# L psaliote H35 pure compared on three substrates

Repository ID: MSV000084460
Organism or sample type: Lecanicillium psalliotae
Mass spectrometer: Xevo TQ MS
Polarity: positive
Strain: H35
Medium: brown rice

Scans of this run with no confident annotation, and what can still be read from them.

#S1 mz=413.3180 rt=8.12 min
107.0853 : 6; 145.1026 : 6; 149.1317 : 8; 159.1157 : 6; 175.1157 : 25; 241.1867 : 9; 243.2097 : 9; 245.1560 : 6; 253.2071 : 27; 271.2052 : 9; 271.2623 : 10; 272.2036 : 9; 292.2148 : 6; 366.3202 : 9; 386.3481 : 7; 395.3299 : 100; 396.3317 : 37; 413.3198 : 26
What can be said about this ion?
Fragments with one fitting formula: 107.0853 C8H11+. No formula scored well. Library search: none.

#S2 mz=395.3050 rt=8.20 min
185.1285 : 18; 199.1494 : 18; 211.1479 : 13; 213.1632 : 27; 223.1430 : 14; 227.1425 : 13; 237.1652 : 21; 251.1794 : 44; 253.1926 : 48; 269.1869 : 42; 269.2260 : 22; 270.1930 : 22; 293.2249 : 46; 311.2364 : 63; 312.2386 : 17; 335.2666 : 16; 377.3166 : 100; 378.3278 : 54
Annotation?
No formula scored well. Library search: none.

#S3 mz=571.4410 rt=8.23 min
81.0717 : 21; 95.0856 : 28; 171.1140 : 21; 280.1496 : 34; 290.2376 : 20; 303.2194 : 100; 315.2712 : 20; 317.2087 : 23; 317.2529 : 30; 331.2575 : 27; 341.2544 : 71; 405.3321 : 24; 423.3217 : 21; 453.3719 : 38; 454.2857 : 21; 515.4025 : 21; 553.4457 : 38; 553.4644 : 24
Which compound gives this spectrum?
Fragments with one fitting formula: 95.0856 C7H11+. No formula scored well. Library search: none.

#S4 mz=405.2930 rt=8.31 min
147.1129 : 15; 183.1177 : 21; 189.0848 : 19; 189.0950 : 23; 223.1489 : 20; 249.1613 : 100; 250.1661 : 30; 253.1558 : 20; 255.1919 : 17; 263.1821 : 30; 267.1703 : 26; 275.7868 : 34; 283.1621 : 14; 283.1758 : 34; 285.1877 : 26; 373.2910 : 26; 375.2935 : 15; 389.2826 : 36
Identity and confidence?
Fragments with one fitting formula: 147.1129 C6H15N2O2+. No formula scored well. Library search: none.

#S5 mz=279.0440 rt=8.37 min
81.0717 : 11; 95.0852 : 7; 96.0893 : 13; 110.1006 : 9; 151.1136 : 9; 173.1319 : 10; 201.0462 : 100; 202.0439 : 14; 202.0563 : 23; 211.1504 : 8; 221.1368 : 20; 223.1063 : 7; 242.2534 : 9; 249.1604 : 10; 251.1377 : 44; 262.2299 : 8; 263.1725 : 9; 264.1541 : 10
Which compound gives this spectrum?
No formula scored well. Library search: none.

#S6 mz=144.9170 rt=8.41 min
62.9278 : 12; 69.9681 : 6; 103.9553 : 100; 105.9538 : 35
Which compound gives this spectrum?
Likely inorganic or metal-containing ion.

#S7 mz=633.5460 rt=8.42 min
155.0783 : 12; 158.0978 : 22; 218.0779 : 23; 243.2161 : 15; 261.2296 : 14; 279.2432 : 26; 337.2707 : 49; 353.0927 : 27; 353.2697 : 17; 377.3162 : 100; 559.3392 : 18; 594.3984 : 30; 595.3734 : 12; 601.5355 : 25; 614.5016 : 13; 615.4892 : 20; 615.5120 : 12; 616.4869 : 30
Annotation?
Ion formula probably C40H73O5+. This scan alone may not settle the call. Much of the strong signal is not assigned to this ion.

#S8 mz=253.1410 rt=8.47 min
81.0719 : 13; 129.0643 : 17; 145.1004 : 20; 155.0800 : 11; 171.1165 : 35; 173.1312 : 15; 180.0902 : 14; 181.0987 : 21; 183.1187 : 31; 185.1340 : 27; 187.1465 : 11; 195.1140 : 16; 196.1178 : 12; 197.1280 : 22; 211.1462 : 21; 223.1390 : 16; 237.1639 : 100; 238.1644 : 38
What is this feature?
No formula scored well. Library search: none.

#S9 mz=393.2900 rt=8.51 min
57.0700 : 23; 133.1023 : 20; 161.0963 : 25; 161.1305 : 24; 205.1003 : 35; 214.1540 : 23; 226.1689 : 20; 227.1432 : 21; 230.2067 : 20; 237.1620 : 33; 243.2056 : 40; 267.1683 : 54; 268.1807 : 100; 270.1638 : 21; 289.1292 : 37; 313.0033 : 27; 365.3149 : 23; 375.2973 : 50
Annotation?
Fragments with one fitting formula: 57.0700 C4H9+. No formula scored well. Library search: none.

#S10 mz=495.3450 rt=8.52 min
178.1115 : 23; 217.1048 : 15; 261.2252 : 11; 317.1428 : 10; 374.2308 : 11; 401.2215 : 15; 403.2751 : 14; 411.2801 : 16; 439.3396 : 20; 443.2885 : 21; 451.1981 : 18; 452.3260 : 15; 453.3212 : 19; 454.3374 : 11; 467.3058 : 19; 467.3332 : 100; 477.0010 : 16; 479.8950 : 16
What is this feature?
Ion formula probably C30H48NaO4+. This scan alone may not settle the call.

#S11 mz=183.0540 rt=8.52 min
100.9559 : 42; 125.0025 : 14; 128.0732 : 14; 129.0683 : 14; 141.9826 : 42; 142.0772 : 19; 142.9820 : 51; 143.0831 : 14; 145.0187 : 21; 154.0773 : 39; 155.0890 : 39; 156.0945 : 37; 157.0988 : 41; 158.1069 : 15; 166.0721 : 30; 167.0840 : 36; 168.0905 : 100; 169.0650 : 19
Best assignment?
No formula scored well. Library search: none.

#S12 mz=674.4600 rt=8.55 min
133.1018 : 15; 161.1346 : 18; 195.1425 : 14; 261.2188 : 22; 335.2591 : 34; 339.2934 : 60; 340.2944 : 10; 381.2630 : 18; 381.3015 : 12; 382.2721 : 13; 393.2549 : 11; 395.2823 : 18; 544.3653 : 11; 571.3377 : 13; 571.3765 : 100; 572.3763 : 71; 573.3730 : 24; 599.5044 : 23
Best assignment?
Fragments with one fitting formula: 133.1018 C10H13+. No formula scored well. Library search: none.

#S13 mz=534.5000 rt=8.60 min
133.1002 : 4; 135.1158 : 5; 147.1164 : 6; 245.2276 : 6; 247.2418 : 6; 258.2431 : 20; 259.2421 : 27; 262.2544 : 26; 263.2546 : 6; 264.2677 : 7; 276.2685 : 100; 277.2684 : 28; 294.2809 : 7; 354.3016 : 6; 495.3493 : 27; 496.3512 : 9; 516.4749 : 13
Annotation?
Fragments with one fitting formula: 147.1164 C11H15+. Ranked ion formulas (unconfirmed): C33H64N3O2+ (50% of fragment height). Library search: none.

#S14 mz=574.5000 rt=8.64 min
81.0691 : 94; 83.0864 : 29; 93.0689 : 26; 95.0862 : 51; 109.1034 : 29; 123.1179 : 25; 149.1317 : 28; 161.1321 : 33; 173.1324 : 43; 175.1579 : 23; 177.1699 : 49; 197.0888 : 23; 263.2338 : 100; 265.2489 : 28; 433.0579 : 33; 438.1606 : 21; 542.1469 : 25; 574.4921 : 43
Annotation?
Ion formula probably C40H64NO+. Much of the strong signal is not assigned to this ion.

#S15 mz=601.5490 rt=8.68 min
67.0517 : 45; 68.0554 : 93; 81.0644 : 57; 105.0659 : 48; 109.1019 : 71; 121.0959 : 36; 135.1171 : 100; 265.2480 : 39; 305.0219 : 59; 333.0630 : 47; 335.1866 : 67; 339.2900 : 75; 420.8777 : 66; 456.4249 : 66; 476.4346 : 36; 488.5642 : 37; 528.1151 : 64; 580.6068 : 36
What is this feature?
Fragments with one fitting formula: 135.1171 C10H15+, 109.1019 C8H13+, 105.0659 C3H9N2O2+. No formula scored well. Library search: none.

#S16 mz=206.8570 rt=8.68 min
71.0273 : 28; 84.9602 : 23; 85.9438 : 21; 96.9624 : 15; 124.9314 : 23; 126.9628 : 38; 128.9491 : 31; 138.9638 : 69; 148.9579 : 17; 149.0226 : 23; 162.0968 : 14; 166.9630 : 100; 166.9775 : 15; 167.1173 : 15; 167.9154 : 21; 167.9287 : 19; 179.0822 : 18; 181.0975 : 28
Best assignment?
Likely inorganic or metal-containing ion.

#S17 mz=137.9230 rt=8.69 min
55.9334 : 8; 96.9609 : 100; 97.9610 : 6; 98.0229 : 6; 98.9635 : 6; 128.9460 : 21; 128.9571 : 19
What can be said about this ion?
Likely inorganic or metal-containing ion.

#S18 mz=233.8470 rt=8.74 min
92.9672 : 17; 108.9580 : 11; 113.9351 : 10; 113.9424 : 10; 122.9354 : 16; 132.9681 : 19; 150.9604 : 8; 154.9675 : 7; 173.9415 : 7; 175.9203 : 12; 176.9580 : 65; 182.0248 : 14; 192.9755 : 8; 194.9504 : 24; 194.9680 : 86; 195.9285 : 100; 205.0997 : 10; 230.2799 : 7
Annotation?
Likely inorganic or metal-containing ion.

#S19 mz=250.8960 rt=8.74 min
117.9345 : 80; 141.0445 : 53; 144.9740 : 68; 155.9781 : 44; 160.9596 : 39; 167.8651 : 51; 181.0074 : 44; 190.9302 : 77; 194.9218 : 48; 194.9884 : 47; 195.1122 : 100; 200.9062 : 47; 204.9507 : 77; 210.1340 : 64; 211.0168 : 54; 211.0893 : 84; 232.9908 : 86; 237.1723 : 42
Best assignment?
No formula scored well. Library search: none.

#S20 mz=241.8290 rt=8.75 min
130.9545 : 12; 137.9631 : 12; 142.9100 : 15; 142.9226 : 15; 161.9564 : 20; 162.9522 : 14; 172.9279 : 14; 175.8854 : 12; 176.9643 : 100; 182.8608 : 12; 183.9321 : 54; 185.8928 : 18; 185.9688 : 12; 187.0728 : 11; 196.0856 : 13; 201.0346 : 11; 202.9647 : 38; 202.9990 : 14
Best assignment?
Likely inorganic or metal-containing ion.

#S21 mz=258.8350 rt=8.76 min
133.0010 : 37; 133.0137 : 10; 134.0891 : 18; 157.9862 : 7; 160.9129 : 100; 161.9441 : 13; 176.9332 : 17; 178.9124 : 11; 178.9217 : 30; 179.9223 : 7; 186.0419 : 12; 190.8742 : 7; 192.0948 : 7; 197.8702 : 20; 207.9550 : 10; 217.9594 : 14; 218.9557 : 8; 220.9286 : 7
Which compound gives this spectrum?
Likely inorganic or metal-containing ion.

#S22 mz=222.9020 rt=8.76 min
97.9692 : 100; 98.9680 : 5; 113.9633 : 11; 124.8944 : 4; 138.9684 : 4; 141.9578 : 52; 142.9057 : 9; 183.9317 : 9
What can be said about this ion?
Likely inorganic or metal-containing ion.

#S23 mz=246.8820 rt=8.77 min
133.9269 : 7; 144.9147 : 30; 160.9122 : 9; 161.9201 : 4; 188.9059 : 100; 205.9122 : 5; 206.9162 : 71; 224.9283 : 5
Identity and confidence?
Likely inorganic or metal-containing ion.

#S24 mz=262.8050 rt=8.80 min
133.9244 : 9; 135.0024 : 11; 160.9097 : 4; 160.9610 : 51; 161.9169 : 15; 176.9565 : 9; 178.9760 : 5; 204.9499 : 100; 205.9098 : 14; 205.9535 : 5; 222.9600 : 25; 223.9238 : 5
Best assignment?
Likely inorganic or metal-containing ion.

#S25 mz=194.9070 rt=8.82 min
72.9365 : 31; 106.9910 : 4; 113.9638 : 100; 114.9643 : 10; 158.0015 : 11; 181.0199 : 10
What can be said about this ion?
Likely inorganic or metal-containing ion.
